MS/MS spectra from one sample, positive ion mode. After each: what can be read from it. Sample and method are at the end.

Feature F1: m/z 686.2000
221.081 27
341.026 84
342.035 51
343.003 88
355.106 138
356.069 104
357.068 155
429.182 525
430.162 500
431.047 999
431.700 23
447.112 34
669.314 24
Reads as siloxane background ion. This scan alone may not settle the call. Retention time: 21.7 min.

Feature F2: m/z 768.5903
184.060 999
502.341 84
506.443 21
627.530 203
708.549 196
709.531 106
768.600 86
Tentative composition C44H83NO7P+. This scan alone may not settle the call. Retention time: 20.3 min.
Fragment ions: 184.060: C8H10NO4+

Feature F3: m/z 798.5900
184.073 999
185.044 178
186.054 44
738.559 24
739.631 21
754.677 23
Tentative composition C45H83NO8P+. Retention time: 19.9 min.

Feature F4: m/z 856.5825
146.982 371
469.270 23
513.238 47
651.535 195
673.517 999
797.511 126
A weak lead: PC 40:6, C48H84NO8P, [M+Na]+. Retention time: 20.4 min.
Fragment ions: 146.982: C2H5NaO4P+; 513.238: C27H39NaO6P+; 797.511: C45H75NaO8P+ loss of C3H9N

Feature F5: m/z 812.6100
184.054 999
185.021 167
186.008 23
Tentative composition C46H85NO8P+. What was isolated is the M+2 isotope of that ion. Retention time: 20.2 min.

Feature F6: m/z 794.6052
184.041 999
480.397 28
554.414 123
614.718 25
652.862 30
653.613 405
Tentative composition C46H85NO7P+. This scan alone may not settle the call. Much of the strong signal is not assigned to this ion. Retention time: 21.1 min.

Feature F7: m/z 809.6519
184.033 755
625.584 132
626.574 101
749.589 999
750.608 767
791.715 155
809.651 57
Tentative composition C47H90N2O6P+. This scan alone may not settle the call. Retention time: 21.2 min.

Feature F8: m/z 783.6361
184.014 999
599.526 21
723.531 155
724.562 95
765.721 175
Likely formula C45H87N2O6P ([M+H]+, ion C45H88N2O6P+). This scan alone may not settle the call. Retention time: 20.8 min.
Fragment ions: 724.562: C42H79NO6P+ loss of C3H9N

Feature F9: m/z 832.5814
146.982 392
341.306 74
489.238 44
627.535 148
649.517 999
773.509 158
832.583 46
A weak lead: PC 38:4, C46H84NO8P, [M+Na]+. Retention time: 20.7 min.
Fragment ions: 146.982: C2H5NaO4P+; 341.306: C21H41O3+; 489.238: C25H39NaO6P+; 773.509: C43H75NaO8P+ loss of C3H9N; 832.583: precursor

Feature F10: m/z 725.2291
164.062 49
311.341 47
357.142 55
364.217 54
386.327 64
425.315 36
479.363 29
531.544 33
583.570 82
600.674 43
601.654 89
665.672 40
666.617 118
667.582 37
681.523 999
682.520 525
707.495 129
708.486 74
Tentative composition C33H41O18+. This scan alone may not settle the call. Much of the strong signal is not assigned to this ion. Retention time: 21.8 min.

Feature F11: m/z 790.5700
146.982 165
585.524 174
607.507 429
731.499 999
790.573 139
Likely formula C44H82NO7P ([M+Na]+, ion C44H82NNaO7P+). Class: Glycerophospholipids. Retention time: 20.0 min.
Fragment ions: 146.982: C2H5NaO4P+; 731.499: C41H73NaO7P+ loss of C3H9N; 790.573: precursor

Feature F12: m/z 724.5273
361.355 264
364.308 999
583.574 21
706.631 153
Tentative composition C41H75NO7P+. This scan alone may not settle the call. Retention time: 20.2 min.

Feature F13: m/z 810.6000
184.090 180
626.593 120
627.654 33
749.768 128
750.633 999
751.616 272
Composition C46H85NO8P+; not identified further. This scan alone may not settle the call. Much of the strong signal is not assigned to this ion. Retention time: 21.0 min.

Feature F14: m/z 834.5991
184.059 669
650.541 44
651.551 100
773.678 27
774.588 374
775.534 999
Tentative composition C48H85NO8P+. This scan alone may not settle the call. Retention time: 19.9 min.

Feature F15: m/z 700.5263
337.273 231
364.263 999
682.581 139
Tentative composition C39H75NO7P+. Class: Glycerophospholipids. Retention time: 20.6 min.
Fragment ions: 337.273: C21H37O3+

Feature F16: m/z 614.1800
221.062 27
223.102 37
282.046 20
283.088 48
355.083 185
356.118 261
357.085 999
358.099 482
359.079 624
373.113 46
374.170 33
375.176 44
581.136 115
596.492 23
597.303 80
Tentative formulas, best first: C29H32N3O10S+ (87% of fragment height). Retention time: 20.5 min.

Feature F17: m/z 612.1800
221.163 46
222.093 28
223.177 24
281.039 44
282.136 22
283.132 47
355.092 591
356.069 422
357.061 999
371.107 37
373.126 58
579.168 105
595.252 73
Reads as siloxane background ion. This scan alone may not settle the call. Retention time: 20.6 min.

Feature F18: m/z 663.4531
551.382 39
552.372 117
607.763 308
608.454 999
Composition C42H64O4P+; not identified further. This scan alone may not settle the call. Much of the strong signal is not assigned to this ion. Retention time: 21.2 min.

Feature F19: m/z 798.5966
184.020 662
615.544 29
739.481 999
Tentative composition C45H85NO8P+. This scan alone may not settle the call. Much of the strong signal is not assigned to this ion. Retention time: 20.6 min.

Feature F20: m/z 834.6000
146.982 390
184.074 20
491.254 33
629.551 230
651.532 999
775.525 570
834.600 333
Tentative composition C46H86NNaO8P+. Class: Glycerophospholipids. Retention time: 21.4 min.
Fragment ions: 146.982: C2H5NaO4P+; 629.551: C41H73O4+; 775.525: C43H77NaO8P+ loss of C3H9N; 834.600: precursor

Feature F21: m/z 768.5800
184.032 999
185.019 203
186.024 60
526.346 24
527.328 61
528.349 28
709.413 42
A weak lead: PC 36:3, C44H82NO8P, [M+H-H2O]+. What was isolated is the M+2 isotope of that ion. Retention time: 19.8 min.

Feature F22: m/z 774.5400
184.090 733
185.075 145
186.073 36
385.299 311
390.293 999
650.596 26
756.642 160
Tentative composition C45H77NO7P+. This scan alone may not settle the call. Retention time: 20.0 min.
Fragment ions: 385.299: C25H39NO2+•

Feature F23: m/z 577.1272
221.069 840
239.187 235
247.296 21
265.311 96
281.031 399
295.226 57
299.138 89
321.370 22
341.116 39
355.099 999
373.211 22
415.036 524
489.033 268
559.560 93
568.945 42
Reads as siloxane background ion. This scan alone may not settle the call. Retention time: 20.6 min.

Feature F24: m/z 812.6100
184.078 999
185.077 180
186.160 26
Tentative composition C46H85NO8P+. What was isolated is the M+2 isotope of that ion. Retention time: 20.8 min.

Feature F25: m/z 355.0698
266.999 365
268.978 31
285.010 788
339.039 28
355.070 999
Reads as siloxane background ion. Retention time: 20.5 min.

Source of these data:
MS platform: LTQ Velos ETD
Study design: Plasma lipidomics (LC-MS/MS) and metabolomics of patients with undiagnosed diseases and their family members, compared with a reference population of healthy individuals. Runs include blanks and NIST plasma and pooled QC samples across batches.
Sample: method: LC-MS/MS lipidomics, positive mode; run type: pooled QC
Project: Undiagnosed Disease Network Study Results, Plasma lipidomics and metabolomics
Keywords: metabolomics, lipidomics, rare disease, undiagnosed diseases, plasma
